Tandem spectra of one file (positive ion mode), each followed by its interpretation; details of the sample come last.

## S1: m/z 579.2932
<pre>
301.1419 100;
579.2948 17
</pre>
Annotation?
Composition C32H44NaO8+; not identified further. This scan alone may not settle the call. (p = 0.94). RT 9.1 min.

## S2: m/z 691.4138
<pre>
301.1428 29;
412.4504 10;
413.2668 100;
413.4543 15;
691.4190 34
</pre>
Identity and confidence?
Tentative composition C40H60NaO8+. This scan alone may not settle the call. (p = 0.77). RT 9.1 min.
Peak assignments: 301.1428 C18H21O4+; 691.4190 C40H60NaO8+ precursor

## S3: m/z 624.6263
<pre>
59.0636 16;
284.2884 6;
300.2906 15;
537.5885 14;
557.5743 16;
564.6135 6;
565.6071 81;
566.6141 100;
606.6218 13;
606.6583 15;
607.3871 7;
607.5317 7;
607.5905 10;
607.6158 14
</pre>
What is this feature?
Likely inorganic or metal-containing ion. (p = 0.65). RT 9.2 min.

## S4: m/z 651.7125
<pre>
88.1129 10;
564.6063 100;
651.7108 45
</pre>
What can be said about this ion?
Likely inorganic or metal-containing ion. This scan alone may not settle the call. (p = 0.76). RT 9.2 min.

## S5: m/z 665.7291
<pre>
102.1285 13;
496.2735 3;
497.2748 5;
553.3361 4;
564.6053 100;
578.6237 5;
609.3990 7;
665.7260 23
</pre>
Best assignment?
Candidate ion formulas, none certain: C44H93N2O+ (score 0.27, explains 45%). Fragments with one fitting formula: 102.1285 C6H16N+. RT 9.2 min.

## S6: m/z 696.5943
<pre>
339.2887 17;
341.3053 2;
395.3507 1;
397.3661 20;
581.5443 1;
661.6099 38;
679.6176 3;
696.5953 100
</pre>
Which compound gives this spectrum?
Tentative composition C45H78NO4+. This scan alone may not settle the call. RT 9.2 min.

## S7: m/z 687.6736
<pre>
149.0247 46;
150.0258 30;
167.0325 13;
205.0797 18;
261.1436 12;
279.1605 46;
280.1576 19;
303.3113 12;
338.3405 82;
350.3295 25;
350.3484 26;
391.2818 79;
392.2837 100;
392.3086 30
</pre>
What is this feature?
Tentative composition C45H87N2O2+. RT 9.4 min.

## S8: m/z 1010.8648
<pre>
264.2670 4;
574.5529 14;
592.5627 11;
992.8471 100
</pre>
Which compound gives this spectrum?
Tentatively CCCCCCCCCCCC=CC(O)C(COC1OC(CO)C(O)C(O)C1OC(=O)CCCCCCCCCCCCCCC)NC(=O)C(O)CCCCCCCCCCCCCCCCCCCC or a related isomer (C60H115NO10, [M+H]+). (p = 0.53). RT 9.4 min.
Chance of each structure for C60H115NO10 [M+H]+: CCCCCCCCCCCCCC=CC(O)C(COC1OC(CO)C(O)C(O)C1OC(=O)CCCCCCCCCCCCCCC)NC(=O)C(O)CCCCCCCCCCCCCCCCCC, p=0.27; CCCCCCCCCCCC=CC(O)C(COC1OC(CO)C(O)C(O)C1OC(=O)CCCCCCCCCCCCCCC)NC(=O)C(O)CCCCCCCCCCCCCCCCCCCC, p=0.03; other, p=0.70
Peak assignments: 574.5529 C38H72NO2+; 592.5627 C38H74NO3+; 992.8471 C60H114NO9+ (loss of H2O)

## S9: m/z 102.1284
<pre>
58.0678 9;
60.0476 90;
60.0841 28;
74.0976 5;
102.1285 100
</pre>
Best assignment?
Tentative composition C6H16N+. Some main peaks are unassigned, so the spectrum may be mixed. RT 9.4 min.

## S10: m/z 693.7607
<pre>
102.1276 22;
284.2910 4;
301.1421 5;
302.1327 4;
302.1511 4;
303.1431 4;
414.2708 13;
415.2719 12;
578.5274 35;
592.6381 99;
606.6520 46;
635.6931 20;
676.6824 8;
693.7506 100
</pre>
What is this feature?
Likely inorganic or metal-containing ion. This scan alone may not settle the call. (p = 0.57). RT 9.7 min.

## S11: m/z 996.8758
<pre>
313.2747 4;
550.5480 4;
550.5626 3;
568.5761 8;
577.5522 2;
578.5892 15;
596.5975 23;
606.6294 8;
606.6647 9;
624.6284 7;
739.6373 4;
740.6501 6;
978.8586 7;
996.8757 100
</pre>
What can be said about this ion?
A weak lead: HexCer 54:2;O3, C60H115NO9, [M+H]+. The selected precursor is its M+2 isotope peak. (p = 0.51). RT 9.7 min.

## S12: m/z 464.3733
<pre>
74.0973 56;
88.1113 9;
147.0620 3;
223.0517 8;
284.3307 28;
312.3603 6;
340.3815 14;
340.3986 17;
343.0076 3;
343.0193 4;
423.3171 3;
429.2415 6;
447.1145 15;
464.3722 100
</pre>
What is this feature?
Tentative composition C28H50NO4+. This scan alone may not settle the call. (p = 0.73). RT 9.7 min.
Peak assignments: 74.0973 C4H12N+; 88.1113 C5H14N+; 284.3307 C19H42N+; 312.3603 C21H46N+; 464.3722 C28H50NO4+ precursor

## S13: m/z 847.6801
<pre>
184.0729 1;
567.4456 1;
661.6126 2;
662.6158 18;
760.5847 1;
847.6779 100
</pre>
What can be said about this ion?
Tentative composition C53H92NaO6+. RT 9.8 min.

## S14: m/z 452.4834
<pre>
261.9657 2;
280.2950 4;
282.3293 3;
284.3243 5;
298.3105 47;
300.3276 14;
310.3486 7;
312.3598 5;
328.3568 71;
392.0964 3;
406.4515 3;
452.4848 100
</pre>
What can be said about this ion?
Candidate ion formulas, none certain: C30H62NO+ (score 0.68, explains 44%). If right, neutral C30H61NO, [M+H]+. Under C30H62NO+: fragments: 328.3568 C21H46NO+, 298.3105 C19H40NO+. RT 9.8 min.

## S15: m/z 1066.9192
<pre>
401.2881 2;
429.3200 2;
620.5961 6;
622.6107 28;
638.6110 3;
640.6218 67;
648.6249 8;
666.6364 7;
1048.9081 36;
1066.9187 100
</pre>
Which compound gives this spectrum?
Tentatively CCCCCCCCCCCC=CC(O)C(COC1OC(CO)C(O)C(O)C1OC(=O)CCCCCCCCCCCCCCC)NC(=O)C(O)CCCCCCCCCCCCCCCCCCCCCCCC or a related isomer (C64H123NO10, [M+H]+). Class: Sphingolipids. (p = 0.52). RT 9.9 min.
Peak assignments: 620.5961 C40H78NO3+; 622.6107 C40H80NO3+; 638.6110 C40H80NO4+; 640.6218 C40H82NO4+; 648.6249 C42H82NO3+; 666.6364 C42H84NO4+; 1048.9081 C64H122NO9+ (loss of H2O); 1066.9187 C64H124NO10+ precursor

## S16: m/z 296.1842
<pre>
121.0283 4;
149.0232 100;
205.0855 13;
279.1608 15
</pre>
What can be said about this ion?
[M+NH4]+ of C16H22O4; probably Dibutyl phthalate, CCCCOC(=O)c1ccccc1C(=O)OCCCC or a near isomer. (p = 0.90). RT 9.9 min.
Chance of each structure for C16H22O4 [M+NH4]+: Dibutyl phthalate, CCCCOC(=O)c1ccccc1C(=O)OCCCC, p=0.45; Diisobutyl phthalate, CC(C)COC(=O)c1ccccc1C(=O)OCC(C)C, p=0.03; other, p=0.52
Peak assignments: 149.0232 C8H5O3+

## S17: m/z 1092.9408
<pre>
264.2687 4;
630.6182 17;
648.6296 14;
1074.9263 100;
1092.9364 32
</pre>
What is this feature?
Likely formula C66H125NO10 ([M+H]+, ion C66H126NO10+). (p = 0.99). RT 10.0 min.
Chance of each structure for C66H125NO10 [M+H]+: CCCCCCC=CCCCCCCCCCC(=O)OC1C(OCC(NC(=O)C(O)CCCCCCCCCCCCCCCCCCCCCC)C(O)C=CCCCCCCCCCCCCC)OC(CO)C(O)C1O, p=0.15; other, p=0.85
Peak assignments: 630.6182 C42H80NO2+; 648.6296 C42H82NO3+; 1074.9263 C66H124NO9+ (loss of H2O); 1092.9364 C66H126NO10+ precursor

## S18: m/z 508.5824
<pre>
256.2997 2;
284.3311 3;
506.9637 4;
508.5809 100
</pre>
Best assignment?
Tentative composition C35H74N+. (p = 0.90). RT 10.0 min.
Chance of each structure: N-hexadecyl-N-methyloctadecan-1-amine, CCCCCCCCCCCCCCCCCCN(C)CCCCCCCCCCCCCCCC as [M+H]+, p=0.33; heptadecyl-hexadecyl-dimethylazanium, CCCCCCCCCCCCCCCCC[N+](C)(C)CCCCCCCCCCCCCCCC as [M]+, p=0.04; other, p=0.63
Peak assignments: 256.2997 C17H38N+; 284.3311 C19H42N+; 508.5809 C35H74N+ precursor

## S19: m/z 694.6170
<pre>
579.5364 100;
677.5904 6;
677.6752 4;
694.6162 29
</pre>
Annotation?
Likely inorganic or metal-containing ion. (p = 0.80). RT 10.1 min.

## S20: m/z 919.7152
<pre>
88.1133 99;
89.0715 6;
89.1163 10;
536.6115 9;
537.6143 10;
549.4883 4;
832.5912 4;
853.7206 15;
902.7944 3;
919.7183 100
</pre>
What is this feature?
Composition C57H100KO6+; not identified further. Another ion of the same compound would help confirm this. RT 10.3 min.

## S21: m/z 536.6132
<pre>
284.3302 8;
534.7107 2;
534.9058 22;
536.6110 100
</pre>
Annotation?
Likely formula C37H78N ([M]+, ion C37H78N+). RT 10.3 min.

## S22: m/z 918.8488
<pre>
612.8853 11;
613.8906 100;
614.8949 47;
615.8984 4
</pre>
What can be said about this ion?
Tentative composition C58H112NO6+. This scan alone may not settle the call. Some main peaks are unassigned, so the spectrum may be mixed. RT 10.4 min.

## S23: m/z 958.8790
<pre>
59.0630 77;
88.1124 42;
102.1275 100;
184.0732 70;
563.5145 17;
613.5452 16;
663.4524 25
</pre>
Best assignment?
Fragments with one fitting formula: 102.1275 C6H16N+, 88.1124 C5H14N+. RT 10.5 min.

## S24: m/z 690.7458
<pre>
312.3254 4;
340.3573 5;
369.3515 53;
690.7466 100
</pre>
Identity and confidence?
Candidate ion formulas, none certain: C47H96NO+ (score 0.62, explains 72%). Under C47H96NO+: main product ions: 340.3573 C22H46NO+, 312.3254 C20H42NO+. RT 10.6 min.

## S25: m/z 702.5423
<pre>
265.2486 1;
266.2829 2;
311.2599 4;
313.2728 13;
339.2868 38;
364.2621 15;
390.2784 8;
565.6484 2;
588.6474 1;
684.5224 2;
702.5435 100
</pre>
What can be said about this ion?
Composition C39H77NO7P+; not identified further. (p = 1.00). RT 10.7 min.
Peak assignments: 266.2829 C18H36N+; 311.2599 C22H33N+•; 313.2728 C19H37O3+; 390.2784 C20H41NO4P+; 702.5435 C39H77NO7P+ precursor

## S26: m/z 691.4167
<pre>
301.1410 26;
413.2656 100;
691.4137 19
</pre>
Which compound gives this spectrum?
Tentative composition C40H60NaO8+. (p = 0.68). RT 10.7 min.
Peak assignments: 301.1410 C16H22NaO4+; 413.2656 C24H38NaO4+; 691.4137 C40H60NaO8+ precursor

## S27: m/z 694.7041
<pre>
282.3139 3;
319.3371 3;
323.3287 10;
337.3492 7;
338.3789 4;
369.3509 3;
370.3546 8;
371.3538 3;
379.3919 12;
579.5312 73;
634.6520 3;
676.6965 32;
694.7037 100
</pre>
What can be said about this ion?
Tentative composition C45H92NO3+. RT 10.7 min.

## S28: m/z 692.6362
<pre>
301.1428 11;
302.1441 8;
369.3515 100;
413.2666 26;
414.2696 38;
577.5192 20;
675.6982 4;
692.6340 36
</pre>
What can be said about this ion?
Tentative composition C47H82NO2+. This scan alone may not settle the call. (p = 0.89). RT 10.8 min.
Peak assignments: 369.3515 C27H45+; 577.5192 C40H67NO+•; 692.6340 C47H82NO2+ precursor

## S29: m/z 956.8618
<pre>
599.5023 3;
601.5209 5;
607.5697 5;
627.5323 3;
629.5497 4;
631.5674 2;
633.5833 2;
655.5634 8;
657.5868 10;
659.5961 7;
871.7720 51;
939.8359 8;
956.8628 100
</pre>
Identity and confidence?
Likely formula C61H110O6 ([M+NH4]+, ion C61H114NO6+). Class: Glycerolipids. This scan alone may not settle the call. (p = 0.91). RT 10.9 min.
Peak assignments: 599.5023 C39H67O4+; 601.5209 C39H69O4+; 627.5323 C41H71O4+; 629.5497 C41H73O4+; 631.5674 C41H75O4+; 655.5634 C43H75O4+; 659.5961 C43H79O4+; 871.7720 C56H103O6+ (loss of C5H11N); 939.8359 C61H111O6+ (loss of NH3); 956.8628 C61H114NO6+ precursor

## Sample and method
Organism: Mus musculus
Material: sciatic nerve
Time: 24 weeks of age
Strain: C57BL/6
Treatment: high-fat diet, diet reversed to control
Study: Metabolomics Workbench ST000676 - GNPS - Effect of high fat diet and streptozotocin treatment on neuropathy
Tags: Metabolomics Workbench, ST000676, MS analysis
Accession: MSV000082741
